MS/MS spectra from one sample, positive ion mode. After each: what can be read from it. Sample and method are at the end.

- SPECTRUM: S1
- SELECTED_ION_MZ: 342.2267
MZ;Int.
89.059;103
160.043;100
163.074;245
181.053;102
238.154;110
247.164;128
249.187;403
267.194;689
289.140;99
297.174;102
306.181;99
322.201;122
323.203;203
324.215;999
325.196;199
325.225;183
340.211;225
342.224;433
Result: Tentative formulas, best first: C18H32NO5+ (58% of fragment height). Under C18H32NO5+: fragments: 324.215 C18H30NO4+, 267.194 C16H27O3+, 249.187 C16H25O2+. Retention 3.5 min.

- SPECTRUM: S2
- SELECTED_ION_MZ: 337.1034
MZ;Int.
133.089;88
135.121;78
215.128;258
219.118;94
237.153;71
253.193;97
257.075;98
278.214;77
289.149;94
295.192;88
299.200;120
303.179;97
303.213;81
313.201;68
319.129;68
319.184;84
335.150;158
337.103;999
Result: Ion formula probably C18H18NaO5+. Another ion of the same compound would help confirm this. Retention 3.5 min.

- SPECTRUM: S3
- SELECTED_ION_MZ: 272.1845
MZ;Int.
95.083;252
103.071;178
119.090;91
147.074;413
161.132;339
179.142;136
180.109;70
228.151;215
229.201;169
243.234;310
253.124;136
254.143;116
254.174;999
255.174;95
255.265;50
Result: Ion formula probably C14H26NO4+. Retention 3.5 min.

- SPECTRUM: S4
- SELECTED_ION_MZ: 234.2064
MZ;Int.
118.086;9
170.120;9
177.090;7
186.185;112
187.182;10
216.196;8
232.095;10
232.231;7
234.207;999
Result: Ion C12H28NO3+, likely [M+H]+ of C12H27NO3; structure open. Confidence 0.75. Retention 3.5 min.
Candidates for C12H27NO3 [M+H]+, with the chance of each: N,N-bis(2-hydroxyethyl)octan-1-amine oxide, CCCCCCCC[N+]([O-])(CCO)CCO 53%; CCCCC(CC)C[N+]([O-])(CCO)CCO (in silico) 4%; none of these 43%
Peak assignments: 118.086 = C5H12NO2+; 186.185 = C11H24NO+ loss of CH4O2; 216.196 = C12H26NO2+ loss of H2O; 234.207 = precursor

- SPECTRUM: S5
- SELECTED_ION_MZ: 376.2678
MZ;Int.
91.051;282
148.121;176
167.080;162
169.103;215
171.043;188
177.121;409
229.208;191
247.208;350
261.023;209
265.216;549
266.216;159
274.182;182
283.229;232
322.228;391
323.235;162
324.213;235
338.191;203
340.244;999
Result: Ion formula probably C19H38NO6+. This scan alone may not settle the call. Some main peaks are unassigned, so the spectrum may be mixed. Retention 3.6 min.

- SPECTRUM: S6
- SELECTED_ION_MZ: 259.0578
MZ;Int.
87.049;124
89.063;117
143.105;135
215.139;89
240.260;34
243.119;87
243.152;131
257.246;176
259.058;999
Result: Composition C12H12NaO5+; not identified further. Another ion of the same compound would help confirm this. Retention 3.6 min.

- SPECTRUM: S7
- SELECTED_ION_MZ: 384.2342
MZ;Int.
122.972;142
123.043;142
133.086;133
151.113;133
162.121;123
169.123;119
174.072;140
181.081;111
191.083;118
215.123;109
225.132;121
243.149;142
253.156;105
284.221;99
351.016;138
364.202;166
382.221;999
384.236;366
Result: Ion formula probably C18H35NNaO6+. Another ion of the same compound would help confirm this. Retention 3.6 min.

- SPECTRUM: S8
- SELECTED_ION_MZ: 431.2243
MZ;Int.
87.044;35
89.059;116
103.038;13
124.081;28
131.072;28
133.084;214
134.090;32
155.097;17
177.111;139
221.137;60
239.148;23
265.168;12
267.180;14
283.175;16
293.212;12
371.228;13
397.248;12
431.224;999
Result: Ion C19H36NaO9+, likely [M+Na]+ of C19H36O9; structure open. Another ion of the same compound would help confirm this. Confidence 0.86. Retention 3.7 min.
Peak assignments: 87.044 = C4H7O2+; 89.059 = C4H9O2+; 131.072 = C6H11O3+; 177.111 = C8H17O4+; 221.137 = C10H21O5+; 239.148 = C10H23O6+; 267.180 = C12H27O6+; 283.175 = C12H27O7+; 293.212 = C18H29O3+; 371.228 = C16H35O9+ loss of C3HNa; 431.224 = precursor

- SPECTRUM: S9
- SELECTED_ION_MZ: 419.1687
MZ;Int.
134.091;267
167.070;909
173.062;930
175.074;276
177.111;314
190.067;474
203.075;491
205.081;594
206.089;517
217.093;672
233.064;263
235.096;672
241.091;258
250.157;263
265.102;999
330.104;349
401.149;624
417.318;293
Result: Composition C22H27O8+; not identified further. This scan alone may not settle the call. Some main peaks are unassigned, so the spectrum may be mixed. Retention 3.7 min.

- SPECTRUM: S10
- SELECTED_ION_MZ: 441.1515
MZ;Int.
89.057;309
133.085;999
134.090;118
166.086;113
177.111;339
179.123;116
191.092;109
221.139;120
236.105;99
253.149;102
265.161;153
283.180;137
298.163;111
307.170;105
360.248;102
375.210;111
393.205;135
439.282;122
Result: Composition C22H26NaO8+; not identified further. Another ion of the same compound would help confirm this. Retention 3.7 min.

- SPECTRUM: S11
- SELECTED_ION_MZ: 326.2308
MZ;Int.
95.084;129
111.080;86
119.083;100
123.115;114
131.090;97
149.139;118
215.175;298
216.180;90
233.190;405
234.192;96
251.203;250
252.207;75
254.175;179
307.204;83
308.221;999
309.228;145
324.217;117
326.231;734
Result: Ion formula probably C18H32NO4+. Confidence 0.84. Retention 3.7 min.
Peak assignments: 111.080 = C7H11O+; 233.190 = C16H25O+ loss of C2H7NO3; 251.203 = C16H27O2+ loss of C2H5NO2; 254.175 = C14H24NO3+ loss of C4H8O; 308.221 = C18H30NO3+ loss of H2O; 326.231 = precursor

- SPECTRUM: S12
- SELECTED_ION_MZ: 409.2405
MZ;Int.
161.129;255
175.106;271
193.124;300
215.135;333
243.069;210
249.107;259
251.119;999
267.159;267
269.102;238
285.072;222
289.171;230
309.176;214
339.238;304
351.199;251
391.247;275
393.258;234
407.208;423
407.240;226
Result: Ion formula probably C19H37O9+. This scan alone may not settle the call. Some main peaks are unassigned, so the spectrum may be mixed. Retention 3.7 min.

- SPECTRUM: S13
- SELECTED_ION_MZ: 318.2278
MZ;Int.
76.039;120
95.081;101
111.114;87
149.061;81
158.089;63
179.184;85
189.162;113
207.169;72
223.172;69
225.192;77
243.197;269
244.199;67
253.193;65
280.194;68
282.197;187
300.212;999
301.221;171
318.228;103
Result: Ion formula probably C16H32NO5+. This scan alone may not settle the call. Some main peaks are unassigned, so the spectrum may be mixed. Retention 3.7 min.

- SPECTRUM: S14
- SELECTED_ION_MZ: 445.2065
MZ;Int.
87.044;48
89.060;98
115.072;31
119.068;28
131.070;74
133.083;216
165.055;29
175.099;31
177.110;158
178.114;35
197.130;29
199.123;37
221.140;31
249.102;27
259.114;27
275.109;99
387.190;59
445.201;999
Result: Fragments with one fitting formula: 89.060 C4H9O2+, 87.044 C4H7O2+. Commonly read as 89.060 (polyethylene glycol unit), though other structures fit. Retention 3.7 min.

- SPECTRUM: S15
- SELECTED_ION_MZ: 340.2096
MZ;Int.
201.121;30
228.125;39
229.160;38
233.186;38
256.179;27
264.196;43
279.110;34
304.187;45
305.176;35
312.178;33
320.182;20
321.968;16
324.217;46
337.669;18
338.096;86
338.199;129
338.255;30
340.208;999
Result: Ion formula probably C16H31NNaO5+. Another ion of the same compound would help confirm this. Retention 3.7 min.

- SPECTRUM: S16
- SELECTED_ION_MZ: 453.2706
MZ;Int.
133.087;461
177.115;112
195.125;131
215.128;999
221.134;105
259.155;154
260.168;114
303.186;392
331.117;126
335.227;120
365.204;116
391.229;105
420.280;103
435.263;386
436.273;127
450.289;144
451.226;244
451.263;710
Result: Ion formula probably C21H41O10+. This scan alone may not settle the call. Retention 3.7 min.

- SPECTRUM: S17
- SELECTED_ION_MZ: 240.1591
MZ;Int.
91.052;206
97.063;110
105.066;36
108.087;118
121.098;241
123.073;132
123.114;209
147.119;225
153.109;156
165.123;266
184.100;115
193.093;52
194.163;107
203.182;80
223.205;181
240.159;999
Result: Ion formula probably C13H22NO3+. This scan alone may not settle the call. Some main peaks are unassigned, so the spectrum may be mixed. Retention 3.7 min.

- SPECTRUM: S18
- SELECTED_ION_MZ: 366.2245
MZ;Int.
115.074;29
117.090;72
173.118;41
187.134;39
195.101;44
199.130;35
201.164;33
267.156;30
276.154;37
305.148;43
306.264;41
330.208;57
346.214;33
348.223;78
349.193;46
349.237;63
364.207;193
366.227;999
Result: Ion formula probably C20H32NO5+. This scan alone may not settle the call. Retention 3.7 min.

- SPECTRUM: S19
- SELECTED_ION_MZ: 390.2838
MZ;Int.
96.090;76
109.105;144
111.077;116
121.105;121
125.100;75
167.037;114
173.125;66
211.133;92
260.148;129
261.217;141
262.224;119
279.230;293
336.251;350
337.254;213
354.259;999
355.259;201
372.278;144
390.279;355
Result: Ion formula probably C20H40NO6+. This scan alone may not settle the call. Retention 3.8 min.

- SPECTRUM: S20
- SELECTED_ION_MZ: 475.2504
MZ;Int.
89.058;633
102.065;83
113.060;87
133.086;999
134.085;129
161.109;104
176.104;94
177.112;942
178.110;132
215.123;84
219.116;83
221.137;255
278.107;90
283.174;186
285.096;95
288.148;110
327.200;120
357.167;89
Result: Ion formula probably C21H40NaO10+. Another ion of the same compound would help confirm this. Confidence 0.73. Retention 3.8 min.
Peak assignments: 113.060 = C6H9O2+; 133.086 = C6H13O3+; 177.112 = C8H17O4+; 221.137 = C10H21O5+; 283.174 = C12H27O7+; 285.096 = C11H18NaO7+; 327.200 = C14H31O8+

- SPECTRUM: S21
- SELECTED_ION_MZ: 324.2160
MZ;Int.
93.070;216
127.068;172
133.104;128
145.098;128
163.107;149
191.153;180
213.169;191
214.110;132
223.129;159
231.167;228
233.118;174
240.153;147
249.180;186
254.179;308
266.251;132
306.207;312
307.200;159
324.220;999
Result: Ion formula probably C18H30NO4+. Some main peaks are unassigned, so the spectrum may be mixed. Retention 3.8 min.

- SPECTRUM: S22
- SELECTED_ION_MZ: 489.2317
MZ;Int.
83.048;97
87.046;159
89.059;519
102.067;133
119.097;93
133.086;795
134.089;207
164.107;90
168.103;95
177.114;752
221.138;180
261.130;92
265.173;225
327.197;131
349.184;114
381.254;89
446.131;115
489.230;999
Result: Ion formula probably C19H33N6O9+. This spectrum alone may not be enough to confirm it. Confidence 0.61. Retention 3.8 min.
Candidates for C19H32N6O9 [M+H]+, with the chance of each: CCC(C)C(NC(=O)C(CC(N)=O)NC(=O)C(CCC(=O)O)NC(=O)C(N)CC(N)=O)C(=O)O 6%; CC(C)CC(NC(=O)C(CC(N)=O)NC(=O)C(CCC(=O)O)NC(=O)C(N)CC(N)=O)C(=O)O (in silico) 4%; none of these 90%
Peak assignments: 89.059 = C4H9O2+; 102.067 = C3H8N3O+; 133.086 = C6H13O3+; 164.107 = C10H14NO+; 168.103 = C9H14NO2+; 327.197 = C10H27N6O6+; 489.230 = precursor

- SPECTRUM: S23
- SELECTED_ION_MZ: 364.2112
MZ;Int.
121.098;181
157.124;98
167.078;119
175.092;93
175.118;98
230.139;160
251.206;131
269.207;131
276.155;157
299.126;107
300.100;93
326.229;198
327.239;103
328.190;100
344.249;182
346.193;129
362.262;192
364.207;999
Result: Losses from the precursor: 2 H2O to 328.190. Retention 3.8 min.

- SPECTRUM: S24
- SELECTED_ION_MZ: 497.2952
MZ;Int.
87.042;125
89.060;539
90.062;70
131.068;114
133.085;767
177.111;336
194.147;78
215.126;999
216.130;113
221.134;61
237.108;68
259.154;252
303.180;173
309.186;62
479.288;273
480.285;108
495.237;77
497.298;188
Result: Ion C23H45O11+, likely [M+H]+ of C23H44O11; structure open. Confidence 0.72. Retention 3.8 min.
Candidates for C23H44O11 [M+H]+, with the chance of each: C#CCOCCOCCOCCOCCOCCOCCOCCOCCOCCOCCO 37%; CC(=O)OCCOCCOCCOCCOCCOCCOCCOCCC(=O)OC(C)(C)C 3%; none of these 60%
Peak assignments: 89.060 = C4H9O2+; 133.085 = C6H13O3+; 177.111 = C8H17O4+; 221.134 = C17H17+; 259.154 = C13H23O5+; 303.180 = C15H27O6+; 479.288 = C23H43O10+ loss of H2O; 497.298 = precursor

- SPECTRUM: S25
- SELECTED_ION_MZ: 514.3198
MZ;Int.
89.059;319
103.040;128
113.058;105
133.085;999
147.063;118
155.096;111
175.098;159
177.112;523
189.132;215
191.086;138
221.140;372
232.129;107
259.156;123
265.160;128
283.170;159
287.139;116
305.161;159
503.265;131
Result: Ion formula probably C23H48NO11+. Confidence 0.60. Retention 3.8 min.
Candidates, with the chance of each: C#CCOCCOCCOCCOCCOCCOCCOCCOCCOCCOCCO as [M+NH4]+ 29%; CC(C)(C)OC(=O)NCCOCCOCCOCCOCCOCCOCCOCCOCCO as [M+H]+ 5%; none of these 66%
Peak assignments: 89.059 = C4H9O2+; 103.040 = C4H7O3+; 133.085 = C6H13O3+; 175.098 = C8H15O4+; 177.112 = C8H17O4+; 191.086 = C15H11+; 221.140 = C10H21O5+; 265.160 = C19H21O+

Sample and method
Organism or sample type: Homo sapiens
Mass spectrometer: maXis
Study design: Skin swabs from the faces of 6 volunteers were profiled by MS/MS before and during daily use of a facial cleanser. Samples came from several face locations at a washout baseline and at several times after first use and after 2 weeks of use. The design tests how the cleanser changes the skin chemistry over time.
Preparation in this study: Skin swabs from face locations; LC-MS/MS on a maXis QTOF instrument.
Time: day 14, 24 hours after use
Material: facial skin swab
Treatment: Colgate facial cleanser
Data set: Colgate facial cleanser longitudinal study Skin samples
